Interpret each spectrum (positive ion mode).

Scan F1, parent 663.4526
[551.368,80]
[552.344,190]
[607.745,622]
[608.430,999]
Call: Tentative composition C42H64O4P+. This scan alone may not settle the call. tR 1261 s.

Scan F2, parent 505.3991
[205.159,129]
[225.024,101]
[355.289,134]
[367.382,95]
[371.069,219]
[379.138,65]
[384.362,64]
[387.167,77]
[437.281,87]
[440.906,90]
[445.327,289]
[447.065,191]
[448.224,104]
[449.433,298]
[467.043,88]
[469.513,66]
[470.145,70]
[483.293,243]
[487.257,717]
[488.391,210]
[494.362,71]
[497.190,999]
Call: Tentative composition C30H53N2O4+. This scan alone may not settle the call. Much of the strong signal is not assigned to this ion. tR 1088 s.

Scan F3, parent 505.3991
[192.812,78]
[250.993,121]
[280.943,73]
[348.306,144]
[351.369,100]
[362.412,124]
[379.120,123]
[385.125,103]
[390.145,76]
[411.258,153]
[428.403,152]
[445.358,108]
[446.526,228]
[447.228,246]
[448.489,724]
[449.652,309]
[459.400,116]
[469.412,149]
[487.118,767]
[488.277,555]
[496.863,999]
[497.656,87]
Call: Tentative composition C30H53N2O4+. This scan alone may not settle the call. tR 1055 s.

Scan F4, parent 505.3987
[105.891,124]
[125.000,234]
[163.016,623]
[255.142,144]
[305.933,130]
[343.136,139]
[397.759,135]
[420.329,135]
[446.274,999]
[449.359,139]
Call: Tentative composition C30H53N2O4+. This scan alone may not settle the call. tR 1226 s.

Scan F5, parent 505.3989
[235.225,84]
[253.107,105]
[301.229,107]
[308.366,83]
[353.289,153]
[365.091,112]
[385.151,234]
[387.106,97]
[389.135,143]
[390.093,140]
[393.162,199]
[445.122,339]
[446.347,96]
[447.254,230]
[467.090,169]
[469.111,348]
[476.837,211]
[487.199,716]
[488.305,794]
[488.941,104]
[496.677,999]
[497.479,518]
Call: Tentative composition C30H53N2O4+. This scan alone may not settle the call. Much of the strong signal is not assigned to this ion. tR 1181 s.

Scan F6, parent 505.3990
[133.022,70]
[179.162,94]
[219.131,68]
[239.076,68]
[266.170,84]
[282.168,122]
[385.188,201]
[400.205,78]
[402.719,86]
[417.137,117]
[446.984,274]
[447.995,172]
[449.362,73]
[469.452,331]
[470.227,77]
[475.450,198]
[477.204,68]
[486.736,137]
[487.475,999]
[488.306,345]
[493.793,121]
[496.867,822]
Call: Likely siloxane background ion. This scan alone may not settle the call. tR 1132 s.

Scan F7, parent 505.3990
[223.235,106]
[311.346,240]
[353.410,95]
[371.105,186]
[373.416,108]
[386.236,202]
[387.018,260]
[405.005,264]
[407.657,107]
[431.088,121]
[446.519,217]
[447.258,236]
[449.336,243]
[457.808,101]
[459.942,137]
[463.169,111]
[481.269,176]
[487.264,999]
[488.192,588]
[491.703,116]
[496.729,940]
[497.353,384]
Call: Tentative composition C30H53N2O4+. This scan alone may not settle the call. Much of the strong signal is not assigned to this ion. tR 1077 s.

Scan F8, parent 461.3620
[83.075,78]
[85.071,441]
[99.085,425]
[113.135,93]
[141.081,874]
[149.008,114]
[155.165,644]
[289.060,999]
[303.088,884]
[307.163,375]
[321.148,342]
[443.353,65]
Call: Composition C29H49O4+; not identified further. This scan alone may not settle the call. Much of the strong signal is not assigned to this ion. tR 1197 s.

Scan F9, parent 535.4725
[93.070,53] <C7H9+>
[95.085,296] <C7H11+>
[97.065,14] <C6H9O+>
[97.101,165] <C7H13+>
[107.085,52] <C8H11+>
[109.101,315] <C8H13+>
[111.080,20] <C7H11O+>
[111.117,87] <C8H15+>
[121.101,227] <C9H13+>
[123.117,136] <C9H15+>
[125.132,14] <C9H17+>
[135.117,191] <C10H15+>
[137.133,42] <C10H17+>
[139.112,15] <C9H15O+>
[149.133,64] <C11H17+>
[151.148,15] <C11H19+>
[153.127,14] <C10H17O+>
[191.180,111] <C14H23+>
[209.190,224] <C14H25O+>
[235.242,21] <C17H31+>
[253.253,98] <C17H33O+>
[535.472,999] <precursor>
Call: Tentative composition C34H63O4+. tR 1078 s.

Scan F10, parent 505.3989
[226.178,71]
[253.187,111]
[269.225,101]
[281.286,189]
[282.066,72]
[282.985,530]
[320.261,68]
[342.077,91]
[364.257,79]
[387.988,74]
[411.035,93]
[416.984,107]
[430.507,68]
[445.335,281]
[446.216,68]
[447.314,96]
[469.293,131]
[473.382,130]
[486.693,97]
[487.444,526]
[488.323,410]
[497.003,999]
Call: Tentative composition C30H53N2O4+. This scan alone may not settle the call. Much of the strong signal is not assigned to this ion. tR 1124 s.

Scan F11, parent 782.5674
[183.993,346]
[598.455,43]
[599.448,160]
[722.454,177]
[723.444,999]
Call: Tentative composition C44H81NO8P+. Much of the strong signal is not assigned to this ion. tR 1132 s.

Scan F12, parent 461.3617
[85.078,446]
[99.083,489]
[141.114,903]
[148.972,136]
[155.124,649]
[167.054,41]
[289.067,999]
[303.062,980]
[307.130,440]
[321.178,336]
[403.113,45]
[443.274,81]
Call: Composition C29H49O4+; not identified further. This scan alone may not settle the call. Much of the strong signal is not assigned to this ion. tR 1157 s.

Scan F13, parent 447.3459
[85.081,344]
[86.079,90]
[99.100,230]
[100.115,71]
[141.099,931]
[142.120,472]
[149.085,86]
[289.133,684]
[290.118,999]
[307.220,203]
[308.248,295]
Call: Tentative composition C28H47O4+. This scan alone may not settle the call. Much of the strong signal is not assigned to this ion. tR 1074 s.

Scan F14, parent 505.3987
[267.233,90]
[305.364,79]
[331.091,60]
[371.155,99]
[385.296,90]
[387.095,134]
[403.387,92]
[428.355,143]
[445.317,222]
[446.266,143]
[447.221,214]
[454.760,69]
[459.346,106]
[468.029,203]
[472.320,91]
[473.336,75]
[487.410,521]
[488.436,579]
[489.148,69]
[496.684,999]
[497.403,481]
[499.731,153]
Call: Tentative composition C30H53N2O4+. This scan alone may not settle the call. Much of the strong signal is not assigned to this ion. tR 1172 s.

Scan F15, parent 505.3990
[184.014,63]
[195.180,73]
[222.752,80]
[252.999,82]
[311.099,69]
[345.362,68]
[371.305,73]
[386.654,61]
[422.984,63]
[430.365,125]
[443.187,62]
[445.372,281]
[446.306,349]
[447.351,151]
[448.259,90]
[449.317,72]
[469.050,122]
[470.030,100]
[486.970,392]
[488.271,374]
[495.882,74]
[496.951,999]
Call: Tentative composition C30H53N2O4+. This scan alone may not settle the call. Much of the strong signal is not assigned to this ion. tR 1104 s.

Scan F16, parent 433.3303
[98.984,237]
[149.023,999] <C8H5O3+>
[208.952,43]
[210.951,51]
[323.226,112]
Call: Tentative composition C27H45O4+. tR 1067 s.
Ranked candidates for C27H44O4 [M+H]+: 0.16 2-O-decyl 1-O-nonyl benzene-1,2-dicarboxylate, CCCCCCCCCCOC(=O)c1ccccc1C(=O)OCCCCCCCCC | 0.84 not listed

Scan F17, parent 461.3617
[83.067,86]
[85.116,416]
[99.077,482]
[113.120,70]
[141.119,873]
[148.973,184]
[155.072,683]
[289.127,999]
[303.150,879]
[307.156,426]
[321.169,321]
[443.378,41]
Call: Composition C29H49O4+; not identified further. This scan alone may not settle the call. Much of the strong signal is not assigned to this ion. tR 1060 s.

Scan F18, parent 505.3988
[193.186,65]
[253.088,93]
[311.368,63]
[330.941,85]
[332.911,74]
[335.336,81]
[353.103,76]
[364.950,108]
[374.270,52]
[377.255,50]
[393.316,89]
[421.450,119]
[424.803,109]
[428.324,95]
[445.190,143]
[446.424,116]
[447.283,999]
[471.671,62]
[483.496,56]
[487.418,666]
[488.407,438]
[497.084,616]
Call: Tentative composition C30H53N2O4+. This scan alone may not settle the call. Much of the strong signal is not assigned to this ion. tR 1240 s.

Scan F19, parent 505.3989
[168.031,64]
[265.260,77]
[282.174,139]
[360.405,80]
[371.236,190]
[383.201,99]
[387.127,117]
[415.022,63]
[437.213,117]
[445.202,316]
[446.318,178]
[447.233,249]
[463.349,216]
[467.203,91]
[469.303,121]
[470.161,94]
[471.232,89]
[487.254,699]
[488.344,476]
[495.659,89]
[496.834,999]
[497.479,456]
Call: Tentative composition C30H53N2O4+. This scan alone may not settle the call. Much of the strong signal is not assigned to this ion. tR 1153 s.

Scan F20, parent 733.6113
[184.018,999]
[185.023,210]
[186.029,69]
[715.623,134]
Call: Tentative composition C42H86O7P+. This scan alone may not settle the call. Much of the strong signal is not assigned to this ion. tR 1216 s.

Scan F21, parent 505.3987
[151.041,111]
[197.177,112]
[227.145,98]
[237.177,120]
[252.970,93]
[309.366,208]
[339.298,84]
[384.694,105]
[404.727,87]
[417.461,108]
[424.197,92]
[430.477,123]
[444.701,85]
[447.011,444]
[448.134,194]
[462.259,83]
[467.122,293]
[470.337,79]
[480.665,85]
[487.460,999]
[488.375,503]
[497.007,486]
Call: Tentative composition C30H53N2O4+. tR 1115 s.

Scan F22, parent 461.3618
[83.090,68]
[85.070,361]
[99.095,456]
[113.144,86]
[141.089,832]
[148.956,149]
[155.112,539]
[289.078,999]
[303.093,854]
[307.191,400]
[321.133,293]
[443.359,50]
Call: Tentative composition C29H49O4+. This scan alone may not settle the call. Much of the strong signal is not assigned to this ion. tR 1072 s.

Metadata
Acquired on: LTQ Velos ETD
Run type: pooled QC
Method: lipidomics LC-MS/MS positive mode
Data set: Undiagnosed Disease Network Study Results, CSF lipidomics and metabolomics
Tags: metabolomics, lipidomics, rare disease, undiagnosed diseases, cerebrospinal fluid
